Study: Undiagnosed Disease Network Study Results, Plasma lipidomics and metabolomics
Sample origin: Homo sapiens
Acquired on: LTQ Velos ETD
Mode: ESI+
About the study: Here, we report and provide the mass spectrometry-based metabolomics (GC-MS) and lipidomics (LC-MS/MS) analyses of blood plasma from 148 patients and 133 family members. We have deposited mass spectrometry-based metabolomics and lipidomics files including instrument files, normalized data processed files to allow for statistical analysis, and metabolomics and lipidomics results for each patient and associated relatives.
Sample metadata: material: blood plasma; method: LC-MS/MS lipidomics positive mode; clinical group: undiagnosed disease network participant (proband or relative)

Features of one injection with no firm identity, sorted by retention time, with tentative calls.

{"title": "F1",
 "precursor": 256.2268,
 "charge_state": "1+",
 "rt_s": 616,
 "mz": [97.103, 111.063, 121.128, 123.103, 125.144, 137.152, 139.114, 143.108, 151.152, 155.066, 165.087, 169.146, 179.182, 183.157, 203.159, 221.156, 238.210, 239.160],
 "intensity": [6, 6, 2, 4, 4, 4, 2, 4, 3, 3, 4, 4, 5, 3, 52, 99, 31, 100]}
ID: The ion is C15H30NO2+. A better scan would help confirm this. Much of the strong signal is not assigned to this ion.

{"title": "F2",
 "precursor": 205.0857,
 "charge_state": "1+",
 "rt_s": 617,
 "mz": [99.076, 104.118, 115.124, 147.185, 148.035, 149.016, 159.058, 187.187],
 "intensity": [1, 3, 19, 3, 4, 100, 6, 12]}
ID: Tentative composition C12H13O3+. A better scan would help confirm this. Much of the strong signal is not assigned to this ion.

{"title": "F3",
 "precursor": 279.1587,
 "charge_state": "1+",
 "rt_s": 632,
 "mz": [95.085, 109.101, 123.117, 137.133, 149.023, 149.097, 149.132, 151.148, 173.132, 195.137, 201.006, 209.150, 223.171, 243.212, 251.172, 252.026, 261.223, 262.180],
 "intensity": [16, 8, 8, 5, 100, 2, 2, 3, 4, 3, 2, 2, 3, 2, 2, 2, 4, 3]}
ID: [M+H]+ of C16H22O4; a weak lead is Dibutyl phthalate, CCCCOC(=O)c1ccccc1C(=O)OCCCC or something close to it.
Assigned peaks: 149.023: C8H5O3+ | 137.133: C10H17+ | 123.117: C9H15+ | 109.101: C8H13+ | 95.085: C7H11+
Possible structures for C16H22O4 [M+H]+ (probability): Dibutyl phthalate, CCCCOC(=O)c1ccccc1C(=O)OCCCC, p=50% | Diisobutyl phthalate, CC(C)COC(=O)c1ccccc1C(=O)OCC(C)C, p=7% | MEHP, CCCCC(CC)COC(=O)c1ccccc1C(=O)O, p=5% | something else, p=38%

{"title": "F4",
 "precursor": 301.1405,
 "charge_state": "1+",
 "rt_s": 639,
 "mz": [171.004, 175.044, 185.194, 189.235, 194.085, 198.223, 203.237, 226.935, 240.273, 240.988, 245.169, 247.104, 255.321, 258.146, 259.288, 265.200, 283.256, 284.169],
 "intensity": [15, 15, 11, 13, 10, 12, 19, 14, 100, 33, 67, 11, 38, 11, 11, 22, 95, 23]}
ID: Tentative composition C16H22NaO4+. A better scan would help confirm this. Much of the strong signal is not assigned to this ion.

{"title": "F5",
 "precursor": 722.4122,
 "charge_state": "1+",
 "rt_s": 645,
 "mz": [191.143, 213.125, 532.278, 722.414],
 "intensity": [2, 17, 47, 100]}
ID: Tentatively Antioxidant TH-1790, Cc1cc(C(C)(C)C)c(O)c(C)c1Cn1c(=O)n(Cc2c(C)cc(C(C)(C)C)c(O)c2C)c(=O)n(Cc2c(C)cc(C(C)(C)C)c(O)c2C)c1=O (C42H57N3O6, [M+Na]+). Likely class: Benzene and substituted derivatives.
Assigned peaks: 722.414: C42H57N3NaO6+ (precursor) | 532.278: C29H39N3NaO5+ | 213.125: C13H18NaO+ | 191.143: C13H19O+
Possible structures for C42H57N3O6 [M+Na]+ (probability): Antioxidant TH-1790, Cc1cc(C(C)(C)C)c(O)c(C)c1Cn1c(=O)n(Cc2c(C)cc(C(C)(C)C)c(O)c2C)c(=O)n(Cc2c(C)cc(C(C)(C)C)c(O)c2C)c1=O, p=57% | CCc1cc(Cn2c(=O)n(Cc3cc(CC)c(O)c(C(C)(C)C)c3)c(=O)n(Cc3cc(CC)c(O)c(C(C)(C)C)c3)c2=O)cc(C(C)(C)C)c1O, p=4% | CC(C)c1cc(Cn2c(=O)n(Cc3cc(C(C)C)c(O)c(C(C)C)c3)c(=O)n(Cc3cc(C(C)C)c(O)c(C(C)C)c3)c2=O)cc(C(C)C)c1O, p=4% | something else, p=35%

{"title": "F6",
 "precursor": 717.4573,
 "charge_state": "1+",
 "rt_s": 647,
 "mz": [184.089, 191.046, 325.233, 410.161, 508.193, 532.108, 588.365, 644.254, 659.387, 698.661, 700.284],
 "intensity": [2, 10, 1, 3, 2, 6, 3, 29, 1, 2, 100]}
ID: Tentative composition C42H61N4O6+. A better scan would help confirm this. Much of the strong signal is not assigned to this ion.

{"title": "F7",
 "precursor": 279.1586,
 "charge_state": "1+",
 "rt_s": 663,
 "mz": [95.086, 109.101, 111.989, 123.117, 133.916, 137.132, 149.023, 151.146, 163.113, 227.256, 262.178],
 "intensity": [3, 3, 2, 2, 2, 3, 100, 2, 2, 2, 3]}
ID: [M+H]+ of C16H22O4; a weak lead is Dibutyl phthalate, CCCCOC(=O)c1ccccc1C(=O)OCCCC or something close to it. Likely class: Benzene and substituted derivatives.
Assigned peaks: 149.023: C8H5O3+
Possible structures for C16H22O4 [M+H]+ (probability): Dibutyl phthalate, CCCCOC(=O)c1ccccc1C(=O)OCCCC, p=52% | Diisobutyl phthalate, CC(C)COC(=O)c1ccccc1C(=O)OCC(C)C, p=7% | MEHP, CCCCC(CC)COC(=O)c1ccccc1C(=O)O, p=5% | something else, p=36%

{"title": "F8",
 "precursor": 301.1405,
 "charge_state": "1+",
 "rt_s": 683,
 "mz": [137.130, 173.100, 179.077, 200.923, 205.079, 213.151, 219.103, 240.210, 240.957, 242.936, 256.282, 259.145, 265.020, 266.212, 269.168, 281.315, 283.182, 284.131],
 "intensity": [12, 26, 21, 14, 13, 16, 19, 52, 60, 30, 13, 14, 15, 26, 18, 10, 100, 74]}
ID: The ion is C16H22NaO4+. Another ion of the same compound would help confirm this. Much of the strong signal is not assigned to this ion.

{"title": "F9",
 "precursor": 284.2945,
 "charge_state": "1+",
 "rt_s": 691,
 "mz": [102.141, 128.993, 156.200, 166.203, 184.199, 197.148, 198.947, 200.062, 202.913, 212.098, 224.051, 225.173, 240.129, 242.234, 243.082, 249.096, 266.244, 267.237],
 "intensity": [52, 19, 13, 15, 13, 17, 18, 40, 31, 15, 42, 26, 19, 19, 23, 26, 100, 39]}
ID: Tentative composition C18H38NO+. Much of the strong signal is not assigned to this ion.

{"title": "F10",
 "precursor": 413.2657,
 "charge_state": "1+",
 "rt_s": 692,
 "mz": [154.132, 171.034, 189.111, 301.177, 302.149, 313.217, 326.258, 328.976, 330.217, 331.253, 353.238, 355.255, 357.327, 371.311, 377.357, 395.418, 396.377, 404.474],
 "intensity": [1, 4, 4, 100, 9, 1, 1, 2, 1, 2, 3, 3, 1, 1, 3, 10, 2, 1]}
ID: Tentative composition C24H38NaO4+.
Assigned peaks: 301.177: C17H26NaO3+

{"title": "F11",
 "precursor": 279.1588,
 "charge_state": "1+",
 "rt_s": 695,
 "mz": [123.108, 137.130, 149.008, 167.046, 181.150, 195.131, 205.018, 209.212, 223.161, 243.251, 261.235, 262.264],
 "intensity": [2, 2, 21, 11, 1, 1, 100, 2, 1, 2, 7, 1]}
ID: The ion is C16H23O4+. A better scan would help confirm this. Much of the strong signal is not assigned to this ion.

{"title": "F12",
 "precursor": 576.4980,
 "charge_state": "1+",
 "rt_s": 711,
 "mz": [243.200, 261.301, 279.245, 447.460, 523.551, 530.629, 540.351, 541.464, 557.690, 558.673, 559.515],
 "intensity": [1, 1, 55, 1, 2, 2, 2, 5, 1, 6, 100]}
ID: Tentative composition C36H66NO4+. A better scan would help confirm this. Much of the strong signal is not assigned to this ion.

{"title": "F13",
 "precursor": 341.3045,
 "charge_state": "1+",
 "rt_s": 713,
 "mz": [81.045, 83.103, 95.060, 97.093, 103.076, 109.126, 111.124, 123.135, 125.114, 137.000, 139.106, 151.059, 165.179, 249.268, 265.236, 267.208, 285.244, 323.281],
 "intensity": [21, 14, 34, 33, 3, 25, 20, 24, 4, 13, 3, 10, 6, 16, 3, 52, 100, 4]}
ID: Tentative composition C21H41O3+. A better scan would help confirm this. Much of the strong signal is not assigned to this ion.

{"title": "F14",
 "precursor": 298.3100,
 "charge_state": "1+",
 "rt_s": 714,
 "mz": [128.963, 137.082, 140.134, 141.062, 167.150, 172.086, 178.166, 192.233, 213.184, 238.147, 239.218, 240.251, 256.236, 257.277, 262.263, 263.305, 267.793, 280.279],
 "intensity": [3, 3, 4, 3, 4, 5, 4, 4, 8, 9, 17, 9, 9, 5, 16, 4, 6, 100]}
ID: Tentative composition C19H40NO+.

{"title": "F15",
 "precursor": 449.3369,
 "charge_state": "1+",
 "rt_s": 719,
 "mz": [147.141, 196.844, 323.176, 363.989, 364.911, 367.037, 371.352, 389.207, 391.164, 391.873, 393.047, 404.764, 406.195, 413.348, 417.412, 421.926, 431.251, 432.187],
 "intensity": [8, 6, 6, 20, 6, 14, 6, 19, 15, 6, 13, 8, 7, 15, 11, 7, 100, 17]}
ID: Tentative composition C26H45N2O4+. A better scan would help confirm this. Much of the strong signal is not assigned to this ion.

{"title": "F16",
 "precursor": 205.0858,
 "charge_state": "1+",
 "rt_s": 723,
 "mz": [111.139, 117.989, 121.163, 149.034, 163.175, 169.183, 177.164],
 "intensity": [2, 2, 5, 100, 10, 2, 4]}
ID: Tentative composition C12H13O3+. A better scan would help confirm this. Much of the strong signal is not assigned to this ion.

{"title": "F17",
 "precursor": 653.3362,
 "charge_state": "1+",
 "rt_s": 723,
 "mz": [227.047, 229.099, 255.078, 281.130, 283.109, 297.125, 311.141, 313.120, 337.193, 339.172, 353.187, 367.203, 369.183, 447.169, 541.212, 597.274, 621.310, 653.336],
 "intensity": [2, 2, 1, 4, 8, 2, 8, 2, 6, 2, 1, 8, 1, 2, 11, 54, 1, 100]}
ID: Mass differences fit C4H8 to 597.274. Ranked ion formulas (unconfirmed): C34H55O8P2+ (100% of fragment height). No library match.

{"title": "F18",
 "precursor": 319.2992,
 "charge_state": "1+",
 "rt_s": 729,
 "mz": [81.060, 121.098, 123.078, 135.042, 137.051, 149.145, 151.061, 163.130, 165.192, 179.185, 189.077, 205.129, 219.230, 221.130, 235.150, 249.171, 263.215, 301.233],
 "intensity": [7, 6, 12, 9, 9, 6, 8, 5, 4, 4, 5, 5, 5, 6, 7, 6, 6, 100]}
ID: The ion is C22H39O+. A better scan would help confirm this. Much of the strong signal is not assigned to this ion.

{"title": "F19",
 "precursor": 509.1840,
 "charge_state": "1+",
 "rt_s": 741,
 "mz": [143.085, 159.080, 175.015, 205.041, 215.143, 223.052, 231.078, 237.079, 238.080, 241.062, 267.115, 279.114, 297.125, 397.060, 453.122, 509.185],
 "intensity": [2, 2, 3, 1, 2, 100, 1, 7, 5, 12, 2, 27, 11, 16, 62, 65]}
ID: Reads as metal adduct ion.

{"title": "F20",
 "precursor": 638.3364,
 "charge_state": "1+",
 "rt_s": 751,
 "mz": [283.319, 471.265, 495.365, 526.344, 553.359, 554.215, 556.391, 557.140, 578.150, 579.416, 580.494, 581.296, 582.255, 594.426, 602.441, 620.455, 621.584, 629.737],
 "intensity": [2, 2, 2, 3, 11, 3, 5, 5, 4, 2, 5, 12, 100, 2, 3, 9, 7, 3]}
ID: Tentative composition C33H54NO7P2+. Another ion of the same compound would help confirm this. Much of the strong signal is not assigned to this ion.

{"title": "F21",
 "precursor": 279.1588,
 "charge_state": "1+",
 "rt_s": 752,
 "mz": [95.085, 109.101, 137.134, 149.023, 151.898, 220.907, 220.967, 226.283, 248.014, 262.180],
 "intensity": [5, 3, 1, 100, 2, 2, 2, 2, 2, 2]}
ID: [M+H]+ of C16H22O4; a weak lead is Dibutyl phthalate, CCCCOC(=O)c1ccccc1C(=O)OCCCC or something close to it.
Assigned peaks: 149.023: C8H5O3+ | 95.085: C7H11+
Possible structures for C16H22O4 [M+H]+ (probability): Dibutyl phthalate, CCCCOC(=O)c1ccccc1C(=O)OCCCC, p=52% | Diisobutyl phthalate, CC(C)COC(=O)c1ccccc1C(=O)OCC(C)C, p=7% | MEHP, CCCCC(CC)COC(=O)c1ccccc1C(=O)O, p=5% | something else, p=36%

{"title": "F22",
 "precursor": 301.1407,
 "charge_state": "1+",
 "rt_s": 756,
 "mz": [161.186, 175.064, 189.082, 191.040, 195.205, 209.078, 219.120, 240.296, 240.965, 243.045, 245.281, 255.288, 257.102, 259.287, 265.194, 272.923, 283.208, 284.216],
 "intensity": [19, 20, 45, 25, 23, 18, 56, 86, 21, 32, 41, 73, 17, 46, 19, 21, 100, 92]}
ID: Tentative composition C16H22NaO4+. A better scan would help confirm this. Much of the strong signal is not assigned to this ion.

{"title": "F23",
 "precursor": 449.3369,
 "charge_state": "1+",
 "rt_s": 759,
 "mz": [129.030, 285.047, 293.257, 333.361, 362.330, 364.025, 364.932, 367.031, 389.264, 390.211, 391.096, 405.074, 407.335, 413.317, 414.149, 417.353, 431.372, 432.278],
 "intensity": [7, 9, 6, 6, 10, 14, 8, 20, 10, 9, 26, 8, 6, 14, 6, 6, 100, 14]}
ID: Tentative composition C26H45N2O4+. A better scan would help confirm this. Much of the strong signal is not assigned to this ion.

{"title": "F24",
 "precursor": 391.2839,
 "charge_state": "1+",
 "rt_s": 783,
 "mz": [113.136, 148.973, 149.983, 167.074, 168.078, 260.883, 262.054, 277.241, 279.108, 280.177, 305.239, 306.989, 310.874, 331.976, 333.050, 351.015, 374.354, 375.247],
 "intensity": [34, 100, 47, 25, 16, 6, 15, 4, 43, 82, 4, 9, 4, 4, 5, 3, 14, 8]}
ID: Tentative composition C24H39O4+. A better scan would help confirm this. Much of the strong signal is not assigned to this ion.

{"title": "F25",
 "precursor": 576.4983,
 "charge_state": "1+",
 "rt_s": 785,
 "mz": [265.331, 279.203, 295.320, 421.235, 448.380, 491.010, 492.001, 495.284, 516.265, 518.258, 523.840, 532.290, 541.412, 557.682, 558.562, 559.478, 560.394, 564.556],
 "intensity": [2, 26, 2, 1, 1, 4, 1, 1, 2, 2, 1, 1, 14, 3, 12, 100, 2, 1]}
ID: Tentative composition C36H66NO4+. A better scan would help confirm this.
